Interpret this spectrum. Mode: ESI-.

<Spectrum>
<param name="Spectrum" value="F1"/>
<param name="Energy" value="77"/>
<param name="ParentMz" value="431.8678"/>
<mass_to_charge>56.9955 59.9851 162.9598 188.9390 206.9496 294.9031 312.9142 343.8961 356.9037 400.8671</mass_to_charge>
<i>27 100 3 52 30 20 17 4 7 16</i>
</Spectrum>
Reads as inorganic or metal-containing ion. It comes off at 15.7 min.

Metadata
Mass spectrometer: Thermo Q Exactive Orbitrap
Sample: run type: pooled QC; method: MS/MS negative mode; chromatography: HILIC; SeQuant ZIC-pHILIC (150 x 4.2 mm, 5 um); material: Cultured cells
Study: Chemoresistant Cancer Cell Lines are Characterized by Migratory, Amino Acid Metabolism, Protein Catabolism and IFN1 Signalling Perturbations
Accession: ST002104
